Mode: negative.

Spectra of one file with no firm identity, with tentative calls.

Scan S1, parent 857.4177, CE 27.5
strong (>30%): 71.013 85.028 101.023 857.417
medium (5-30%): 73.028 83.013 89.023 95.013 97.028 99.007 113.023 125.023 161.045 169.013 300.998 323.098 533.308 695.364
Mass differences fit C6H10O5 to 695.364.

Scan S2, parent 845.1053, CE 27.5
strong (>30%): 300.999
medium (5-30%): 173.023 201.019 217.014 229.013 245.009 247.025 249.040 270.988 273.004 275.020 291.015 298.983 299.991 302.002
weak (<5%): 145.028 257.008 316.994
Best ion formula, uncertain: C36H29O24-. Likely class: Tannins.
Peak formulas, by exact mass: 291.015: C13H7O8- | 275.020: C13H7O7- | 249.040: C12H9O6- | 247.025: C12H7O6-

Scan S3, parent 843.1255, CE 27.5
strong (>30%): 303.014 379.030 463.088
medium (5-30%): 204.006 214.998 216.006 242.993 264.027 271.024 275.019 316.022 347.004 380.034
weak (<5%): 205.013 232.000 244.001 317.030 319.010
Best ion formula, uncertain: C37H31O23-.
Peak formulas, by exact mass: 463.088: C21H19O12- | 379.030: C16H11O11- | 317.030: C15H9O8- | 316.022: C15H8O8-• | 275.019: C13H7O7-

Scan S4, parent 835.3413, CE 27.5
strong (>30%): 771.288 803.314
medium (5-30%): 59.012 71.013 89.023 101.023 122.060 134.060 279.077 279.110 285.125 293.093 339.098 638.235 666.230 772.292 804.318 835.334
Best ion formula, uncertain: C42H51N4O14-.
Peak formulas, by exact mass: 835.334: C42H51N4O14- (precursor) | 803.314: C41H47N4O13- (loss of CH4O) | 771.288: C40H43N4O12- (loss of C2H8O2) | 666.230: C33H36N3O12- (loss of C9H15NO2) | 638.235: C32H36N3O11- (loss of C10H15NO3) | 339.098: C18H15N2O5- | 293.093: C17H13N2O3- | 285.125: C16H17N2O3- | 279.110: C12H15N4O4- | 279.077: C16H11N2O3- | 134.060: C6H6N4-• | 122.060: C5H6N4-•

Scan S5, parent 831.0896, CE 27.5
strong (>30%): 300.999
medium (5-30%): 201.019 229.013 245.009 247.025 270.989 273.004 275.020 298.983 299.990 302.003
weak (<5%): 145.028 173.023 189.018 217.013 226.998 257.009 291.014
Likely formula C35H28O24 ([M-H]-, ion C35H27O24-). Likely class: Tannins.
Peak formulas, by exact mass: 291.014: C13H7O8- | 275.020: C13H7O7- | 247.025: C12H7O6-

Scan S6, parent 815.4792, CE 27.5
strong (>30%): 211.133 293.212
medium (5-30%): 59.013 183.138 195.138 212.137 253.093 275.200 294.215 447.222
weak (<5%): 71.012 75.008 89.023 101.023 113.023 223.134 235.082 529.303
Best ion formula, uncertain: C42H71O15-.
Peak formulas, by exact mass: 293.212: C18H29O3- | 253.093: C9H17O8- | 223.134: C13H19O3- | 211.133: C12H19O3- | 195.138: C12H19O2- | 183.138: C11H19O2-

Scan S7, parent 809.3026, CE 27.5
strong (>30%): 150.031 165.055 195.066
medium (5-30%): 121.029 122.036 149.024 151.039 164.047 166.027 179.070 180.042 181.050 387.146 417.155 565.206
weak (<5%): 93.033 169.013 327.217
Low-mass fragments fit 150.031 C6H4N3O2-, 122.036 C5H4N3O-.

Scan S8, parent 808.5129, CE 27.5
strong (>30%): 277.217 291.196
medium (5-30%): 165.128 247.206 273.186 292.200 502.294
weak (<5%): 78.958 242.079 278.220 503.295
Best ion formula, uncertain: C44H75NO10P-.
Peak formulas, by exact mass: 502.294: C25H45NO7P- | 291.196: C18H27O3- | 277.217: C18H29O2- | 273.186: C18H25O2- | 247.206: C17H27O-

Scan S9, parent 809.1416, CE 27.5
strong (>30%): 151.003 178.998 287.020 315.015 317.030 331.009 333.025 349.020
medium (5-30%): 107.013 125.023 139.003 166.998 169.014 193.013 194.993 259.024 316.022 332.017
Best ion formula, uncertain: C34H33O23-.
Peak formulas, by exact mass: 349.020: C15H9O10- | 333.025: C15H9O9- | 332.017: C15H8O9-• | 317.030: C15H9O8- | 316.022: C15H8O8-• | 259.024: C13H7O6- | 193.013: C9H5O5- | 169.014: C7H5O5-

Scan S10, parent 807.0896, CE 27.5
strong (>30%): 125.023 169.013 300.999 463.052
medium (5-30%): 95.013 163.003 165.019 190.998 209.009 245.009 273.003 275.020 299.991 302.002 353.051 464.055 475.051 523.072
Likely formula C33H28O24 ([M-H]-, ion C33H27O24-). Likely class: Tannins.
Peak formulas, by exact mass: 523.072: C22H19O15- | 475.051: C21H15O13- | 463.052: C20H15O13- | 353.051: C15H13O10- | 275.020: C13H7O7- | 209.009: C9H5O6- | 169.013: C7H5O5- | 165.019: C8H5O4-

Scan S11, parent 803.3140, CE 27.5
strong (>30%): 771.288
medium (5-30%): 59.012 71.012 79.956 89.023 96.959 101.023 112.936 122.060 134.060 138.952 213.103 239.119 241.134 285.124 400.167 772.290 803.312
Tentatively Ep-PxB-5, C=CC1=C(C)C(=Cc2[nH]c(C3c4[nH]c(Cc5[nH]c(C=O)c(C)c5CCOC5OC(CO)C(O)C(O)C5O)c(C)c4C(=O)C3C(=O)OC)c(CCC(=O)O)c2C)NC1=O or a related isomer (C41H48N4O13, [M-H]-). Likely class: Tetrapyrroles and derivatives.
Structure candidates for C41H48N4O13 [M-H]-, most likely first: Ep-PxB-5, C=CC1=C(C)C(=Cc2[nH]c(C3c4[nH]c(Cc5[nH]c(C=O)c(C)c5CCOC5OC(CO)C(O)C(O)C5O)c(C)c4C(=O)C3C(=O)OC)c(CCC(=O)O)c2C)NC1=O (51%) | other (49%)
Peak formulas, by exact mass: 803.312: C41H47N4O13- (precursor) | 771.288: C40H43N4O12- (loss of CH4O) | 400.167: C24H22N3O3- | 285.124: C16H17N2O3- | 241.134: C15H17N2O- | 239.119: C15H15N2O- | 213.103: C13H13N2O- | 134.060: C6H6N4-•

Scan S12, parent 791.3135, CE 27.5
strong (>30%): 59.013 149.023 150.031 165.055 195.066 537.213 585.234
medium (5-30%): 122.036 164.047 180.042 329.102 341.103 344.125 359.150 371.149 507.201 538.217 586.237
Low-mass fragments fit 150.031 C6H4N3O2-, 122.036 C5H4N3O-.

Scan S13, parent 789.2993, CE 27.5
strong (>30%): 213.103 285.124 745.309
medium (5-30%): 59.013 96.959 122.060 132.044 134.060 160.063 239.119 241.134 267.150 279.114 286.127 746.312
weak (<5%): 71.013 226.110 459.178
Mass differences fit CO2 to 745.309. Low-mass fragments fit 160.063 C7H6N5-.

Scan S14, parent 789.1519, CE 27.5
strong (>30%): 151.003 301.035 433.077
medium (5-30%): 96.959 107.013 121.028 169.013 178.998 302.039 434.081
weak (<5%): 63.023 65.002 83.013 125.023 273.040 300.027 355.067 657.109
Likely formula C35H34O21 ([M-H]-, ion C35H33O21-).
Peak formulas, by exact mass: 657.109: C30H25O17- (loss of C5H8O4) | 433.077: C20H17O11- | 301.035: C15H9O7- | 169.013: C7H5O5-

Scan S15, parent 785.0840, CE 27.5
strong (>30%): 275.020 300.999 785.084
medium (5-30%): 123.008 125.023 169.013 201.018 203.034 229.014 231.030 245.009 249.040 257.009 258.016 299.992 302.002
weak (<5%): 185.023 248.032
Likely formula C34H26O22 ([M-H]-, ion C34H25O22-). Likely class: Tannins.
Structure candidates for C34H26O22 [M-H]-, most likely first: Tellimagrandin I, O=CC(OC(=O)c1cc(O)c(O)c(O)c1)C(OC(=O)c1cc(O)c(O)c(O)c1)C1OC(=O)c2cc(O)c(O)c(O)c2-c2c(cc(O)c(O)c2O)C(=O)OCC1O (9%) | O=C(OCC1OC(OC(=O)c2cc(O)c(O)c(O)c2)C(O)C2OC(=O)c3cc(O)c(O)c(O)c3-c3c(cc(O)c(O)c3O)C(=O)OC12)c1cc(O)c(O)c(O)c1 (6%) | other (85%)
Peak formulas, by exact mass: 785.084: C34H25O22- (precursor) | 275.020: C13H7O7- | 249.040: C12H9O6- | 231.030: C12H7O5- | 203.034: C11H7O4- | 169.013: C7H5O5-
